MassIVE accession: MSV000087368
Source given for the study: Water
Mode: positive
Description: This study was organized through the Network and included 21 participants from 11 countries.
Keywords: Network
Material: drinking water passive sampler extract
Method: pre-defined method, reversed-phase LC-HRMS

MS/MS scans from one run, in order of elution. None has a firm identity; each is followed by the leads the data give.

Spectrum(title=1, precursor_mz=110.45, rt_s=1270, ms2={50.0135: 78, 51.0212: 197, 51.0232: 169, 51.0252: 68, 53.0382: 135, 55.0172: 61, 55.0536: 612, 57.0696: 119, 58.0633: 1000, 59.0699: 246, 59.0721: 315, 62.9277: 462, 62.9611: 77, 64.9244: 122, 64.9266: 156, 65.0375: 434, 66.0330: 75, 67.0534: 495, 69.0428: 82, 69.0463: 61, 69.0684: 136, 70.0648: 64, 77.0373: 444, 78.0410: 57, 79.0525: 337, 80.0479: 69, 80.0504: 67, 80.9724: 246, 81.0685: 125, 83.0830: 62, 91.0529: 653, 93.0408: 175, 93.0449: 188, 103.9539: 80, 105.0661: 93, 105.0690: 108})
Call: No confident formula. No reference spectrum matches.

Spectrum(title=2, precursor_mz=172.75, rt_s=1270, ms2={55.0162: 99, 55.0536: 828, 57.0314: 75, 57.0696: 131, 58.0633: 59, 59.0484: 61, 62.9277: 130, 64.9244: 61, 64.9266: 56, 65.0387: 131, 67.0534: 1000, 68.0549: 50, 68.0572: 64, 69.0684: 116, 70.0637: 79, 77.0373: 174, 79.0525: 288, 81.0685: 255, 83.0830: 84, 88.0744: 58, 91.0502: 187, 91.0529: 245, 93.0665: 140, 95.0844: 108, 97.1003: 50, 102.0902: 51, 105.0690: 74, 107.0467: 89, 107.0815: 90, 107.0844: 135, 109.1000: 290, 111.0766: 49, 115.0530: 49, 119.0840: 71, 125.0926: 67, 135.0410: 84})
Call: No confident formula. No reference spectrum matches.

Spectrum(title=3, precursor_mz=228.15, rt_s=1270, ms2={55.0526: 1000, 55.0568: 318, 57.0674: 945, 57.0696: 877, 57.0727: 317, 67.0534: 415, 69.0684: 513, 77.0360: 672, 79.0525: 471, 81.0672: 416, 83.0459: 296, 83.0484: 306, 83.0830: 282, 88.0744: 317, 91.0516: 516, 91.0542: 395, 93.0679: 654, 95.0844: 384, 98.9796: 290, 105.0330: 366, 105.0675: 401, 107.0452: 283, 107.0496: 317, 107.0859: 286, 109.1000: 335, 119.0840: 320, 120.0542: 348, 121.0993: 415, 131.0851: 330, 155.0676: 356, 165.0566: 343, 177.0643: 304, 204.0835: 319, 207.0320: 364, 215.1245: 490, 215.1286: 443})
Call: Low-mass fragments fit 107.0859 C8H11+, 91.0542 C7H7+, 57.0696 C4H9+. Often a marker: 91.0542 (benzyl or tropylium); isomers are possible. No confident formula. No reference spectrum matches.

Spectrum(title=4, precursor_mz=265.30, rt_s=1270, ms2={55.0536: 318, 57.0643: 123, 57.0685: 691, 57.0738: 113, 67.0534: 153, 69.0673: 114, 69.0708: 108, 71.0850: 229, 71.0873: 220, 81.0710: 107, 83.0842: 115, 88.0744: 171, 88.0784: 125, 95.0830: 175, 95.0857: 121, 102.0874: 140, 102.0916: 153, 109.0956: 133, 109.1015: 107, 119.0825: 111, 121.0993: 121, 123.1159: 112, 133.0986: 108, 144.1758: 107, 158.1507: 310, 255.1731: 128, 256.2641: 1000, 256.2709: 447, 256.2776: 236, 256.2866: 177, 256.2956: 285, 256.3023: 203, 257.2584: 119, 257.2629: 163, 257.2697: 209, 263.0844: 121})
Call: No confident formula. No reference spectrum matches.

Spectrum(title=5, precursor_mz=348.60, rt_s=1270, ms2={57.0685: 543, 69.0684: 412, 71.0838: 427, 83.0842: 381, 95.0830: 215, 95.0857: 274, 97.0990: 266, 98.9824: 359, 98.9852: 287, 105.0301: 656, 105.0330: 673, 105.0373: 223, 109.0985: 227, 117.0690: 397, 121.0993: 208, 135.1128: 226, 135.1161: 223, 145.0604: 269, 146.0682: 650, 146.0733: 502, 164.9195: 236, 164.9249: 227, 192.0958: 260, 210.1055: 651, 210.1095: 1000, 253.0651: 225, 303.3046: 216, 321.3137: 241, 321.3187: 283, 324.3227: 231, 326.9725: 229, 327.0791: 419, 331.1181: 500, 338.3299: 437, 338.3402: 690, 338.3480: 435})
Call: Low-mass fragments fit 145.0604 C5H9N2O3+, 135.1128 C5H15N2O2+, 95.0857 C7H11+. No confident formula. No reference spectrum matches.

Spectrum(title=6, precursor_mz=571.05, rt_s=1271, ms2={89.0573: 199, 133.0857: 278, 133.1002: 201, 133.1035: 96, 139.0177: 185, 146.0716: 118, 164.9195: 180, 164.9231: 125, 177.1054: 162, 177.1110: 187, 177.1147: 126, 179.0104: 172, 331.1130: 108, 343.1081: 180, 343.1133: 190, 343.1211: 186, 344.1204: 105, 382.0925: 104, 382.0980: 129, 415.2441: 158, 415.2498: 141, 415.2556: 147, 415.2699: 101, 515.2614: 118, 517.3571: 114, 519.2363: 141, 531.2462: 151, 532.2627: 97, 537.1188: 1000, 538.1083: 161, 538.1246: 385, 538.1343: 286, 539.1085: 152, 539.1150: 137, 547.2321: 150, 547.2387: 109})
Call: Low-mass fragments fit 146.0716 C8H8N3+, 133.0857 C6H13O3+. Often a marker: 133.0857 (polyethylene glycol unit); isomers are possible. No confident formula. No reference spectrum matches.

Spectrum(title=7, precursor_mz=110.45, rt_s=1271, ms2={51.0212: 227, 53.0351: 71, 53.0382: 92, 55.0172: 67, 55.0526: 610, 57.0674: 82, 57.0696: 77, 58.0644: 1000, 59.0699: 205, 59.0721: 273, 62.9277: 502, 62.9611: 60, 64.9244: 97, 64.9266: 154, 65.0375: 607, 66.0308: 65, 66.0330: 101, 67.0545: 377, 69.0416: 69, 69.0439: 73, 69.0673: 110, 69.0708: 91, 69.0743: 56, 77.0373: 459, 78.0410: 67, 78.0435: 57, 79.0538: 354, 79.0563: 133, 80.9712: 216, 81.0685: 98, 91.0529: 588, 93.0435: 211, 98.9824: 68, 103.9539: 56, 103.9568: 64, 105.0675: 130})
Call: No confident formula. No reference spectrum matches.

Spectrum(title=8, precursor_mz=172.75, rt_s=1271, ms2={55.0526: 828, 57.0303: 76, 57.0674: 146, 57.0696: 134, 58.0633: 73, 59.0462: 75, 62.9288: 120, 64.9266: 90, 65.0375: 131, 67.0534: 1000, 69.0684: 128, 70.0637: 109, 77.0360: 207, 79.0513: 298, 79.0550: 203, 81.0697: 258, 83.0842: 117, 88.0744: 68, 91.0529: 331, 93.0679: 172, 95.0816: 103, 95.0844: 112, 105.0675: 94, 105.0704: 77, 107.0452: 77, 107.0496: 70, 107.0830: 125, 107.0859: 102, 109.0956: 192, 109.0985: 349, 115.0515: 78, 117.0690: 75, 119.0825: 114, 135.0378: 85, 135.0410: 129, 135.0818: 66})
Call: No confident formula. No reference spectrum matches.

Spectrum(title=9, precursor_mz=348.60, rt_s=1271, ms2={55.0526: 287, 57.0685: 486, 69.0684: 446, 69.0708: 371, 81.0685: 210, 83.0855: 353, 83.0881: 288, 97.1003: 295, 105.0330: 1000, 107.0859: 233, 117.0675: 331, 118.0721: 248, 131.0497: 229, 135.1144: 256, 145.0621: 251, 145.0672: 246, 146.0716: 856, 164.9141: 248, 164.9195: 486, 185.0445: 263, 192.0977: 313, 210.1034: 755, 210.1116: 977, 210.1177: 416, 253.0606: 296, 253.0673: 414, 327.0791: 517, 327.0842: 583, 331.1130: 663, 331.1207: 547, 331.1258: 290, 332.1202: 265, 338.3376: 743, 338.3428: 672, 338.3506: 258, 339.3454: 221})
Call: Low-mass fragments fit 146.0716 C8H8N3+, 107.0859 C8H11+, 83.0855 C6H11+. No confident formula. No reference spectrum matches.

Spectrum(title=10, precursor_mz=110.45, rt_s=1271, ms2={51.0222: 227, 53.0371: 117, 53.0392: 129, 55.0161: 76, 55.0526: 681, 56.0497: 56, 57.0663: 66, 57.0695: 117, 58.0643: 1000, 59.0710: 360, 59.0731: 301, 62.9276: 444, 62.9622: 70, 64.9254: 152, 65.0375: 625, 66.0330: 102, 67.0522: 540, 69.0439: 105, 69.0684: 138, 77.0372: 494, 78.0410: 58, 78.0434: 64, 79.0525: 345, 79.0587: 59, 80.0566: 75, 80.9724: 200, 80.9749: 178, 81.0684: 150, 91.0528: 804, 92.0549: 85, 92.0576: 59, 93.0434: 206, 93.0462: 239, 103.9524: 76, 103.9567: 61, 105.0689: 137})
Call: No confident formula. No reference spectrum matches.

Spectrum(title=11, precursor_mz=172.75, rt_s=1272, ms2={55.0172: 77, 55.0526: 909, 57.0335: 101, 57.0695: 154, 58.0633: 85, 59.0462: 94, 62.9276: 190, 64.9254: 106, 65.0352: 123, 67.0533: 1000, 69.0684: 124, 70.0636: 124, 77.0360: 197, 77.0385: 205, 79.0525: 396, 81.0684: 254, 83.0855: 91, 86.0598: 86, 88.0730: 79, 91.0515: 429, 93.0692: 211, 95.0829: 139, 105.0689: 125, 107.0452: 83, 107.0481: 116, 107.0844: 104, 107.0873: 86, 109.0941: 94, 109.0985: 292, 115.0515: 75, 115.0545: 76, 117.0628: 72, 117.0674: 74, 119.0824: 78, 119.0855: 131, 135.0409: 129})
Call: No confident formula. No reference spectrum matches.

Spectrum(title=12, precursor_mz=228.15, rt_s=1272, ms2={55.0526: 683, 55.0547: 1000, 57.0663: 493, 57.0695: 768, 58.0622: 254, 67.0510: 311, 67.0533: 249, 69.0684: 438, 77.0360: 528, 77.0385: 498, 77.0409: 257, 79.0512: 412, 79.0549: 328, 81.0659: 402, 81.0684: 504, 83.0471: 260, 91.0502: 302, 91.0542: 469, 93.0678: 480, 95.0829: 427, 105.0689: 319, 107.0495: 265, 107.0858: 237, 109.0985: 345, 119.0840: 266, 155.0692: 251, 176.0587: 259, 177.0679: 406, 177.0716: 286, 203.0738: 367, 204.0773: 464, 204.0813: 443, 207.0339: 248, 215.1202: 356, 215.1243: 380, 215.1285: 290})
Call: Low-mass fragments fit 107.0858 C8H11+, 91.0542 C7H7+, 77.0385 C6H5+, 57.0695 C4H9+, 55.0547 C4H7+. Often a marker: 91.0542 (benzyl or tropylium); isomers are possible. No confident formula. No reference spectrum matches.

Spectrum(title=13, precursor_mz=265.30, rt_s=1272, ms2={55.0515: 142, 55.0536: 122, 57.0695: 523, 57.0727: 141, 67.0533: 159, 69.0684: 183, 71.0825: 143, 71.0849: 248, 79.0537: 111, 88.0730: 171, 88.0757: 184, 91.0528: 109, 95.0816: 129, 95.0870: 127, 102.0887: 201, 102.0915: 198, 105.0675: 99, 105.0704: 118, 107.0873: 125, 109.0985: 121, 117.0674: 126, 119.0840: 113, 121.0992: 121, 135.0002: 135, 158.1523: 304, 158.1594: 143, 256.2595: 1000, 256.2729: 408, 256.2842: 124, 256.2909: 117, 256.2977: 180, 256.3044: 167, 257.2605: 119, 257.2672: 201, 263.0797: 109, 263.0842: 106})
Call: Low-mass fragments fit 57.0695 C4H9+. No confident formula. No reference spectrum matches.

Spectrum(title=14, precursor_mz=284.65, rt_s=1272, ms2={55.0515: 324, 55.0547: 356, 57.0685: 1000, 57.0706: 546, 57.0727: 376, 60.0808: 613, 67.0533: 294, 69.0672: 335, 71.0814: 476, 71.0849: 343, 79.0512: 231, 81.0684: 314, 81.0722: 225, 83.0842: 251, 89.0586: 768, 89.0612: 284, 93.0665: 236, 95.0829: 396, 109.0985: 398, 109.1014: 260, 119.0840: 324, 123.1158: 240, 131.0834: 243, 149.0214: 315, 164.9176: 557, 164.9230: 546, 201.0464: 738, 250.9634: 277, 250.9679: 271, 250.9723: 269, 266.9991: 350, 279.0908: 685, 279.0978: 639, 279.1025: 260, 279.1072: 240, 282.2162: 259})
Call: Low-mass fragments fit 60.0808 C3H10N+, 55.0547 C4H7+. No confident formula. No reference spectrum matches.

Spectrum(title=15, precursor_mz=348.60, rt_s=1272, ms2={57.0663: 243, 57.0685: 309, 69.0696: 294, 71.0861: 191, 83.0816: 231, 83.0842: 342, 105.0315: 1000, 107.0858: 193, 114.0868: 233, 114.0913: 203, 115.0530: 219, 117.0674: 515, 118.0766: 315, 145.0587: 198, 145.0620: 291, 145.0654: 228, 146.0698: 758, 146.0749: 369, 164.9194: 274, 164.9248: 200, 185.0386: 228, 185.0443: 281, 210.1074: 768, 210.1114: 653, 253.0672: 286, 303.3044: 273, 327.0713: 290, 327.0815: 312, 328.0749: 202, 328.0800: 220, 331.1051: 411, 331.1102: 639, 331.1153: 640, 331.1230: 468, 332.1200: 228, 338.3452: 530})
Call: Low-mass fragments fit 114.0913 C6H12NO+, 107.0858 C8H11+, 69.0696 C5H9+. No confident formula. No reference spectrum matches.
